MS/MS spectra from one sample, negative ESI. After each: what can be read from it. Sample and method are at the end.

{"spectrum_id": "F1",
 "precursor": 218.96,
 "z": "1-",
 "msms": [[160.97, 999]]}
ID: Best ion formula, uncertain: C8H5Cl2O3-. This scan alone may not settle the call. tR 1444 s. Collision energy 35.

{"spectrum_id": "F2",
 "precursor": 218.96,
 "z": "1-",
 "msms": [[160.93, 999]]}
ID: Composition C8H5Cl2O3-; not identified further. This scan alone may not settle the call. tR 1449 s. Collision energy 35.

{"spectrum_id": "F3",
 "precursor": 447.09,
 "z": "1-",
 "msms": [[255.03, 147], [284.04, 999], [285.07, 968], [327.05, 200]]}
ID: [M-H]- of C21H20O11; a weak lead is Kaempferol-3-O-glucoside, O=c1c(OC2OC(CO)C(O)C(O)C2O)c(-c2ccc(O)cc2)oc2cc(O)cc(O)c12 or something close to it. Likely class: Flavonoids. Confidence 0.61. tR 1426 s. Collision energy 35.
Structure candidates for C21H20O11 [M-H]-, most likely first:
- Cyanidin 3-Galactoside, [O-]c1cc(-c2[o+]c3cc(O)cc(O)c3cc2OC2OC(CO)C(O)C(O)C2O)ccc1O, p=0.12
- Kaempferol-3-O-glucoside, O=c1c(OC2OC(CO)C(O)C(O)C2O)c(-c2ccc(O)cc2)oc2cc(O)cc(O)c12, p=0.06
- Luteolin-7-glucoside, O=c1cc(-c2ccc(O)c(O)c2)oc2cc(OC3OC(CO)C(O)C(O)C3O)cc(O)c12, p=0.04
- something else, p=0.78

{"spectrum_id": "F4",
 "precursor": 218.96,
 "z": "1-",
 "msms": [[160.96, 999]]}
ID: Composition C8H5Cl2O3-; not identified further. tR 1425 s. Collision energy 35.

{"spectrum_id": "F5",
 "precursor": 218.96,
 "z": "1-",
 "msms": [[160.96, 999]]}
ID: Composition C8H5Cl2O3-; not identified further. tR 1453 s. Collision energy 35.

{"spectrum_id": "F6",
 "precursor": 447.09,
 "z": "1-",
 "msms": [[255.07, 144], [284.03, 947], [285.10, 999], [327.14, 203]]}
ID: Composition C21H19O11-; not identified further. This scan alone may not settle the call. tR 1428 s. Collision energy 35.

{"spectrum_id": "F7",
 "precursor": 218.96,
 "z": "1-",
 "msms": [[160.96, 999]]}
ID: Composition C8H5Cl2O3-; not identified further. tR 1469 s. Collision energy 35.

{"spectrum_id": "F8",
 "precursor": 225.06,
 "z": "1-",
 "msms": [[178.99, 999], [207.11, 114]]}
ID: Best ion formula, uncertain: C7H13O8-. This scan alone may not settle the call. tR 1469 s. Collision energy 35.

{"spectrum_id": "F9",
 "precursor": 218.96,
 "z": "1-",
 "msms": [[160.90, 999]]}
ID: Composition C8H5Cl2O3-; not identified further. This scan alone may not settle the call. tR 1455 s. Collision energy 35.

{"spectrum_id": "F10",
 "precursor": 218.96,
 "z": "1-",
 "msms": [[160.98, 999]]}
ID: Best ion formula, uncertain: C8H5Cl2O3-. tR 1446 s. Collision energy 35.

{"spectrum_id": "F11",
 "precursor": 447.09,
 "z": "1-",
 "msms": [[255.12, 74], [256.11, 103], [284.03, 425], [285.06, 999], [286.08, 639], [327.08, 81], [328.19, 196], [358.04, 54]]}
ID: Best ion formula, uncertain: C21H19O11-. This scan alone may not settle the call. Confidence 0.77. tR 1430 s. Collision energy 35.
Structure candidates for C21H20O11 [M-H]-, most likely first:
- Cyanidin 3-Galactoside, [O-]c1cc(-c2[o+]c3cc(O)cc(O)c3cc2OC2OC(CO)C(O)C(O)C2O)ccc1O, p=0.19
- Luteolin-7-glucoside, O=c1cc(-c2ccc(O)c(O)c2)oc2cc(OC3OC(CO)C(O)C(O)C3O)cc(O)c12, p=0.03
- something else, p=0.78

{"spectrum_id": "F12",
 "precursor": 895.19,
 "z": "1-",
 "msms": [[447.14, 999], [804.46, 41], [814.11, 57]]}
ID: [2M-H]- of C21H20O11; a weak lead is Kaempferol-3-O-glucoside, O=c1c(OC2OC(CO)C(O)C(O)C2O)c(-c2ccc(O)cc2)oc2cc(O)cc(O)c12 or something close to it. Likely class: Flavonoids. This ion alone may not settle the call. Confidence 0.57. tR 1427 s. Collision energy 35.

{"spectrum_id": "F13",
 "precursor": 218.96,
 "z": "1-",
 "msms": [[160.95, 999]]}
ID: Best ion formula, uncertain: C8H5Cl2O3-. tR 1435 s. Collision energy 35.

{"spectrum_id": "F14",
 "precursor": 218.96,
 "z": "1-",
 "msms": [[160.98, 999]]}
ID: Best ion formula, uncertain: C8H5Cl2O3-. tR 1434 s. Collision energy 35.

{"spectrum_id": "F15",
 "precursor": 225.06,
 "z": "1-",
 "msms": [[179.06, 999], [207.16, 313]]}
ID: Best ion formula, uncertain: C7H13O8-. This ion alone may not settle the call. tR 1438 s. Collision energy 35.

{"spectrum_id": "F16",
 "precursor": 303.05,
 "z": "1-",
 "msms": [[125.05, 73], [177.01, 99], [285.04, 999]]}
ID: Best ion formula, uncertain: C15H11O7-. This scan alone may not settle the call. tR 1463 s. Collision energy 35.

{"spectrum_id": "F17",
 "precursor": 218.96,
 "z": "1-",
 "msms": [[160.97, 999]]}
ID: Best ion formula, uncertain: C8H5Cl2O3-. tR 1429 s. Collision energy 35.

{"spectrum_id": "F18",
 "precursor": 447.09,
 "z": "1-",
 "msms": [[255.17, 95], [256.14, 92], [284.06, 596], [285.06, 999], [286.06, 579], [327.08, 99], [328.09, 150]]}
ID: Best ion formula, uncertain: C21H19O11-. This scan alone may not settle the call. Confidence 0.77. tR 1428 s. Collision energy 35.
Structure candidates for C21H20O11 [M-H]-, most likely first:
- Cyanidin 3-Galactoside, [O-]c1cc(-c2[o+]c3cc(O)cc(O)c3cc2OC2OC(CO)C(O)C(O)C2O)ccc1O, p=0.19
- Luteolin-7-glucoside, O=c1cc(-c2ccc(O)c(O)c2)oc2cc(OC3OC(CO)C(O)C(O)C3O)cc(O)c12, p=0.03
- something else, p=0.78

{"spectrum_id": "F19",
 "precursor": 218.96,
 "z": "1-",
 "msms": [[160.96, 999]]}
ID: [M-H]- of C8H6Cl2O3; best candidate, uncertain: 2,4-Dichlorophenoxyacetic acid, O=C(O)COc1ccc(Cl)cc1Cl. Confidence 0.58. tR 1432 s. Collision energy 35.
Structure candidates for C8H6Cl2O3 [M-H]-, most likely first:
- 2,4-Dichlorophenoxyacetic acid, O=C(O)COc1ccc(Cl)cc1Cl, p=0.58
- something else, p=0.42

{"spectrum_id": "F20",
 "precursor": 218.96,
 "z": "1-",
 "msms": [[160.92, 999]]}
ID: Composition C8H5Cl2O3-; not identified further. This scan alone may not settle the call. tR 1456 s. Collision energy 35.

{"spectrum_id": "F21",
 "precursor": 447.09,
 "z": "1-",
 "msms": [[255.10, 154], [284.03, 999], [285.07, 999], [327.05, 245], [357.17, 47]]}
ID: Best ion formula, uncertain: C21H19O11-. Confidence 0.78. tR 1429 s. Collision energy 35.
Structure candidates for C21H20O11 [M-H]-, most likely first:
- Cyanidin 3-Galactoside, [O-]c1cc(-c2[o+]c3cc(O)cc(O)c3cc2OC2OC(CO)C(O)C(O)C2O)ccc1O, p=0.26
- Luteolin-7-glucoside, O=c1cc(-c2ccc(O)c(O)c2)oc2cc(OC3OC(CO)C(O)C(O)C3O)cc(O)c12, p=0.05
- something else, p=0.69

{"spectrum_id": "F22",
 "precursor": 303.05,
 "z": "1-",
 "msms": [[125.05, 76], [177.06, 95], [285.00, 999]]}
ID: Best ion formula, uncertain: C15H11O7-. This scan alone may not settle the call. tR 1460 s. Collision energy 35.

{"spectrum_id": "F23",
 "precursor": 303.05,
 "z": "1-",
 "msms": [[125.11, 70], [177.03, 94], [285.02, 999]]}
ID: Best ion formula, uncertain: C15H11O7-. This scan alone may not settle the call. tR 1465 s. Collision energy 35.

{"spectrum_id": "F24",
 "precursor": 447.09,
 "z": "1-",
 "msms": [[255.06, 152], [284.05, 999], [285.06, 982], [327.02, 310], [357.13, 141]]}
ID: Best ion formula, uncertain: C21H19O11-. This scan alone may not settle the call. Confidence 0.77. tR 1431 s. Collision energy 35.
Structure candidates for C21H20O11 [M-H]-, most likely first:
- Cyanidin 3-Galactoside, [O-]c1cc(-c2[o+]c3cc(O)cc(O)c3cc2OC2OC(CO)C(O)C(O)C2O)ccc1O, p=0.19
- Luteolin-7-glucoside, O=c1cc(-c2ccc(O)c(O)c2)oc2cc(OC3OC(CO)C(O)C(O)C3O)cc(O)c12, p=0.03
- something else, p=0.78

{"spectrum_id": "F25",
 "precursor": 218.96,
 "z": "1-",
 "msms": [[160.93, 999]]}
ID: Composition C8H5Cl2O3-; not identified further. This scan alone may not settle the call. tR 1437 s. Collision energy 35.

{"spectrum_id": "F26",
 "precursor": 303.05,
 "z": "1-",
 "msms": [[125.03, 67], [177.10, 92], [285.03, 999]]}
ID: Best ion formula, uncertain: C15H11O7-. This scan alone may not settle the call. tR 1458 s. Collision energy 35.

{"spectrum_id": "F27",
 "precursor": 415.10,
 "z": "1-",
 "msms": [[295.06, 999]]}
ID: Best ion formula, uncertain: C21H19O9-. Confidence 0.61. tR 1445 s. Collision energy 35.
Structure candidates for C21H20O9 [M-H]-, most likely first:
- Puerarin, O=c1c(-c2ccc(O)cc2)coc2c(C3OC(CO)C(O)C(O)C3O)c(O)ccc12, p=0.26
- something else, p=0.74

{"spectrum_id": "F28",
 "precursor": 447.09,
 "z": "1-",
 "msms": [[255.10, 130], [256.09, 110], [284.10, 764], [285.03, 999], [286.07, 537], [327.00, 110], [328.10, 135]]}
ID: Composition C21H19O11-; not identified further. Likely class: Flavonoids. This scan alone may not settle the call. Confidence 0.93. tR 1426 s. Collision energy 35.

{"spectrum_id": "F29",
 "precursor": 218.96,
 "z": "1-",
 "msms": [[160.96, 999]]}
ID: Composition C8H5Cl2O3-; not identified further. This scan alone may not settle the call. tR 1427 s. Collision energy 35.

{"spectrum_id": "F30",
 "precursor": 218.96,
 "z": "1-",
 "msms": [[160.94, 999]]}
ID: Composition C8H5Cl2O3-; not identified further. This scan alone may not settle the call. tR 1441 s. Collision energy 35.

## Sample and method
Listed for the study as a whole: Jatropha curcas, blank sample
MS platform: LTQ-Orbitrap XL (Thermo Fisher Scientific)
This injection: organism: Jatropha curcas; isolate: KDRI2022_SE15_JC0001; tissue: fruit; dev stage: stage 1 (female flower-buds)
Project: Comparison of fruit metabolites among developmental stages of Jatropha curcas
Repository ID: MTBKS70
